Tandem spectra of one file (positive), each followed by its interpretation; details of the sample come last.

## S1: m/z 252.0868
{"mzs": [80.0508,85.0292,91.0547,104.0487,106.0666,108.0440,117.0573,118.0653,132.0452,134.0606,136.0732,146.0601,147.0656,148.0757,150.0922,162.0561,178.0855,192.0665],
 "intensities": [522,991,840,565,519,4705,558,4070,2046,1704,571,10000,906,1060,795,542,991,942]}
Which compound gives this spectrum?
Fragments: 146.0601 C9H8NO+, 132.0452 C8H6NO+, 118.0653 C8H8N+, 108.0440 C6H6NO+. Likely formula C12H13NO5 ([M+H]+, ion C12H14NO5+). tR 2.2 min.

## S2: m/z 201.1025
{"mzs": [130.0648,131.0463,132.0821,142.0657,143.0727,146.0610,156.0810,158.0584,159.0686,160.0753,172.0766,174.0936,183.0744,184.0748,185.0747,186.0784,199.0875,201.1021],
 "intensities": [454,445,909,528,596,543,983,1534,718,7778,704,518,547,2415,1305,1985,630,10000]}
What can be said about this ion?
Precursor loses NH3 to 184.0748, CH3NO to 156.0810. By mass alone: 156.0810 C11H10N+, 142.0657 C10H8N+, 130.0648 C9H8N+. tR 1.2 min.

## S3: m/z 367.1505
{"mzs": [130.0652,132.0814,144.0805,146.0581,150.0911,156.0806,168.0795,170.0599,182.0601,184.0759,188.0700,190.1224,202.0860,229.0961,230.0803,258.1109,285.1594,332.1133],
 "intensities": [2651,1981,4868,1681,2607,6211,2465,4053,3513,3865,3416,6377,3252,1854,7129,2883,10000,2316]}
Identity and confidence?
Precursor loses H2O + NH3 to 332.1133. By mass alone: 156.0806 C11H10N+, 150.0911 C9H12NO+, 144.0805 C10H10N+, 132.0814 C9H10N+, 130.0652 C9H8N+. Commonly read as 130.0652 (indole methylene), though other structures fit. tR 1.1 min.

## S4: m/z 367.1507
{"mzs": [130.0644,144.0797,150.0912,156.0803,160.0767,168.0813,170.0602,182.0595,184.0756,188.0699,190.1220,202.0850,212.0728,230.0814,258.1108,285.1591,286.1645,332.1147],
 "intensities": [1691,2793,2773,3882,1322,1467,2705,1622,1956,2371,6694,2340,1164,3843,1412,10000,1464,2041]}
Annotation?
Assigned ions: 230.0814 C13H12NO3+, 190.1220 C12H16NO+, 156.0803 C11H10N+. Composition C17H23N2O7+; not identified further. tR 1.1 min.

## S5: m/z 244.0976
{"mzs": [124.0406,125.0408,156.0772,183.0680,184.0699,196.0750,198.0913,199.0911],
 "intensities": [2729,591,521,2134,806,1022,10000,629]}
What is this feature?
Precursor loses CH2O2 to 198.0913. Likely formula C14H13NO3 ([M+H]+, ion C14H14NO3+). tR 1.3 min.

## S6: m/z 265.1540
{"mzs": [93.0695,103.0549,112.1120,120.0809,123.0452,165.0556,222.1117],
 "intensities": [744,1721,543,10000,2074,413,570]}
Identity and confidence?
Likely Phenylalanylvaline, CC(C)C(NC(=O)C(N)Cc1ccccc1)C(=O)O or a close isomer (C14H20N2O3, [M+H]+). tR 1.6 min.
Possible structures for C14H20N2O3 [M+H]+ (probability): Phenylalanylvaline, CC(C)C(NC(=O)C(N)Cc1ccccc1)C(=O)O 0.76; none of these 0.24

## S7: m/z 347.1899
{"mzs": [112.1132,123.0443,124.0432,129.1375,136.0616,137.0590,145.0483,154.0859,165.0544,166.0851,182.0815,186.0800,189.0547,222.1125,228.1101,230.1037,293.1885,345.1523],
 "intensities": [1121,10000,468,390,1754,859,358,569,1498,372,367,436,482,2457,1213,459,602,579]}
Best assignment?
By mass alone: 136.0616 C5H6N5+, 123.0443 C7H7O2+. Commonly read as 136.0616 (protonated adenine), though other structures fit. tR 1.6 min.

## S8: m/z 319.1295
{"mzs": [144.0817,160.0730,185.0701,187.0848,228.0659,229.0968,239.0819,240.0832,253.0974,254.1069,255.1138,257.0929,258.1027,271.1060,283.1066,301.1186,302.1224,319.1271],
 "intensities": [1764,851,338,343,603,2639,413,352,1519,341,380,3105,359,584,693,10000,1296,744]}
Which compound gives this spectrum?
Precursor loses H2O to 301.1186. Fragment formulas: 301.1186 C16H17N2O4+, 257.0929 C14H13N2O3+, 229.0968 C13H13N2O2+, 144.0817 C10H10N+. Likely formula C16H18N2O5 ([M+H]+, ion C16H19N2O5+). tR 1.2 min.

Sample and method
Source given for the study: food metagenome
Acquired on: maXis
Preparation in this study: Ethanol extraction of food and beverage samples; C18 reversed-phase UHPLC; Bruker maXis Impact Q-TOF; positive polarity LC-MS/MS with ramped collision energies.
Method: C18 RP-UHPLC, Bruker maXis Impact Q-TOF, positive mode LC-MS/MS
Material: food and beverage
Extract: ethanol
Data set: Global Foodomics dataset 3500
Tags: food
